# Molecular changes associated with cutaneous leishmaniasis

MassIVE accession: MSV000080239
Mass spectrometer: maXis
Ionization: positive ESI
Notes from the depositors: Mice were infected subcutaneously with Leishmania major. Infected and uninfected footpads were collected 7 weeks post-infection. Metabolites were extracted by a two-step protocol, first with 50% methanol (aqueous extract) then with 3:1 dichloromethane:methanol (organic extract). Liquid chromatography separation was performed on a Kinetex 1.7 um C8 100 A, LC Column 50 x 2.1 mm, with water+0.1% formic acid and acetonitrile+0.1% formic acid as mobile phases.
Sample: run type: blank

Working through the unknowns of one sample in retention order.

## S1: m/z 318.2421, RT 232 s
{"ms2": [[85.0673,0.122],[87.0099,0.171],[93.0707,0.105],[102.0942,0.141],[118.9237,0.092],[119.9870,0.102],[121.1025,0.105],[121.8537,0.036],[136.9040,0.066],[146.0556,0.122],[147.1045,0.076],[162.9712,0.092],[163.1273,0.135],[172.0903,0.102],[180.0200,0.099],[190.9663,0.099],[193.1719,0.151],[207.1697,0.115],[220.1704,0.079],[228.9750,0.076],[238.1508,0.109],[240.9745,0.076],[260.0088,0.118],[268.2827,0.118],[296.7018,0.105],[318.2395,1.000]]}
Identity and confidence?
Composition C18H33NNaO2+; not identified further. Another ion of the same compound would help confirm this.

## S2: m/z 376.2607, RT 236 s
{"ms2": [[99.0428,0.103],[106.0746,0.131],[107.0629,0.075],[107.0887,0.073],[108.0447,0.218,"C6H6NO+"],[124.0853,0.162,"C6H10N3+"],[125.0730,0.324,"C6H9N2O+"],[126.0559,0.170,"C6H8NO2+"],[133.0687,0.081],[134.0713,0.106,"C7H8N3+"],[138.0927,0.123,"C8H12NO+"],[153.9248,0.131],[177.0951,0.101],[181.9257,0.081],[194.9787,0.112],[209.1356,0.229],[218.1333,0.084],[247.2103,0.081],[256.2332,0.087],[275.1758,0.084,"C16H23N2O2+"],[280.1028,0.101],[291.2181,0.129],[292.2042,0.360],[293.1831,0.075,"C16H25N2O3+"],[302.1794,0.156],[332.1929,0.095],[341.1756,0.120],[376.2575,1.000,"C21H34N3O3+ (precursor)"]]}
What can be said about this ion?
Best ion formula, uncertain: C21H34N3O3+. This scan alone may not settle the call. Estimated probability 0.73.
Ranked candidates for C21H33N3O3 [M+H]+: CC(C)(C)C(=O)Nc1cc(NC(=O)C(C)(C)C)cc(NC(=O)C(C)(C)C)c1, p=0.30 | none of these, p=0.70

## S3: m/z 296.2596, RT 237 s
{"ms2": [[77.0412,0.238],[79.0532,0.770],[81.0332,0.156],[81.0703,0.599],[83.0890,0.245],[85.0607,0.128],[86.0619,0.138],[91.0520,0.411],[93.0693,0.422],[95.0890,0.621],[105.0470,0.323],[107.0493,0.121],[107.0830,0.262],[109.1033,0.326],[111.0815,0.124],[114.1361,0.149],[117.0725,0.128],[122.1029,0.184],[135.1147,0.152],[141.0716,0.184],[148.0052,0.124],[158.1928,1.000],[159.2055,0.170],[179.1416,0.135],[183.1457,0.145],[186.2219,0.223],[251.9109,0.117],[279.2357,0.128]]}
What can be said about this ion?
Best ion formula, uncertain: C18H34NO2+. Much of the strong signal is not assigned to this ion.

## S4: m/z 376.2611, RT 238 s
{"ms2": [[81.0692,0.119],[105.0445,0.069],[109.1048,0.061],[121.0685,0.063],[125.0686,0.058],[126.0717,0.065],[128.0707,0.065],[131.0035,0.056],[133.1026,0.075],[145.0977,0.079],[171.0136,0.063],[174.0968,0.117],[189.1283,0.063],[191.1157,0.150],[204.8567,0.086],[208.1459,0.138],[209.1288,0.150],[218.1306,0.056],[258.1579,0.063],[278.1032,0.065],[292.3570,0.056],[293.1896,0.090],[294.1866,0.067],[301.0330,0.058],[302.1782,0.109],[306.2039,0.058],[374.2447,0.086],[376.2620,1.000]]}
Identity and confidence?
Best ion formula, uncertain: C21H34N3O3+. This scan alone may not settle the call.

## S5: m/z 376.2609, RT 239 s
{"ms2": [[84.0572,0.078],[84.0804,0.062,"C5H10N+"],[94.0667,0.069,"C6H8N+"],[95.0857,0.071,"C7H11+"],[96.0447,0.069,"C5H6NO+"],[135.0334,0.097],[135.0562,0.131,"C7H7N2O+"],[135.1157,0.062,"C10H15+"],[137.0681,0.071],[172.0105,0.086],[190.1344,0.104,"C11H16N3+"],[191.1136,0.112],[194.0337,0.059],[208.1443,0.240,"C11H18N3O+"],[209.1295,0.200,"C11H17N2O2+"],[218.1257,0.097],[240.8914,0.067],[241.0997,0.088],[275.1714,0.159],[279.1360,0.086],[292.2023,0.290,"C16H26N3O2+"],[293.8491,0.076],[303.1956,0.133,"C19H27O3+"],[333.9888,0.086],[343.0911,0.069],[356.1609,0.074],[369.9594,0.088],[376.2621,1.000,"C21H34N3O3+ (precursor)"]]}
Which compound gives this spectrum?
Best ion formula, uncertain: C21H34N3O3+. This scan alone may not settle the call. Estimated probability 0.70.
Ranked candidates for C21H33N3O3 [M+H]+: CC(C)(C)C(=O)Nc1cc(NC(=O)C(C)(C)C)cc(NC(=O)C(C)(C)C)c1, p=0.27 | none of these, p=0.73

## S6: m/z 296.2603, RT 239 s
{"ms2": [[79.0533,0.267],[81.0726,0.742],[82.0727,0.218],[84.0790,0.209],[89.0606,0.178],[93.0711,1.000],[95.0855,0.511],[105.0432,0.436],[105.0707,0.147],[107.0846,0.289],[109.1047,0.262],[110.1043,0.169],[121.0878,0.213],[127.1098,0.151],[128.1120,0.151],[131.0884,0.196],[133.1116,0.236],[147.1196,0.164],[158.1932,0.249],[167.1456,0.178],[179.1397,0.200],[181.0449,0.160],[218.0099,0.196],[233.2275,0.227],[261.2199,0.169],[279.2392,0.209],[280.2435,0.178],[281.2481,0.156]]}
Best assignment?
Best ion formula, uncertain: C18H34NO2+. Much of the strong signal is not assigned to this ion.

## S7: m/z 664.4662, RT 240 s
{"ms2": [[81.0702,0.079,"C6H9+"],[89.0604,1.000,"C4H9O2+"],[91.0546,0.097,"C7H7+"],[95.0845,0.135,"C7H11+"],[118.0837,0.165],[119.0523,0.155],[119.0871,0.120,"C9H11+"],[121.0655,0.529,"C8H9O+"],[133.0871,0.110,"C6H13O3+"],[147.0834,0.239],[149.0953,0.130,"C10H13O+"],[150.0715,0.095],[156.0795,0.081,"C11H10N+"],[159.1131,0.069],[165.0910,0.083,"C10H13O2+"],[177.1135,0.148,"C8H17O4+"],[185.1291,0.064],[207.1402,0.084,"C13H19O2+"],[209.0073,0.065,"C9H5O6+"],[210.1266,0.078,"C15H16N+"],[233.1912,0.659,"C16H25O+"],[277.2151,0.323,"C18H29O2+"],[278.2253,0.178],[331.1743,0.095,"C16H27O7+"],[353.2124,0.074,"C23H29O3+"],[597.3281,0.095],[661.3804,0.069],[664.4635,0.225,"C34H66NO11+ (precursor)"]]}
What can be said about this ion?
Best ion formula, uncertain: C34H66NO11+. Estimated probability 0.54.
Ranked candidates for C34H62O11 [M+NH4]+: Oxtoxynol-10, CC(C)(C)CC(C)(C)c1ccc(OCCOCCOCCOCCOCCOCCOCCOCCOCCOCCO)cc1, p=0.13 | none of these, p=0.87

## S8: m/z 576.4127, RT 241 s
{"ms2": [[81.0686,0.231,"C6H9+"],[89.0599,0.526,"C4H9O2+"],[91.0576,0.146],[93.0692,0.109,"C7H9+"],[98.9846,0.526],[108.0744,0.079],[111.0431,0.081,"C6H7O2+"],[118.0789,0.360],[119.0870,0.242,"C9H11+"],[121.0656,0.749,"C8H9O+"],[122.0683,0.197],[133.0868,0.268,"C6H13O3+"],[141.0010,0.085],[147.0818,0.262,"C10H11O+"],[150.0674,0.183],[155.0094,0.281],[159.1187,0.212,"C12H15+"],[165.0953,0.170],[174.9331,0.079],[177.1150,0.325],[209.1166,0.090,"C12H17O3+"],[233.1921,1.000,"C16H25O+"],[243.1255,0.083],[255.1572,0.081,"C14H23O4+"],[277.2185,0.360,"C18H29O2+"],[339.2879,0.102,"C21H39O3+"],[559.3853,0.389,"C30H55O9+"],[576.4091,0.637,"C30H58NO9+ (precursor)"]]}
Identity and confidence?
Best ion formula, uncertain: C30H58NO9+. Likely class: Phenol ethers. Estimated probability 0.81.
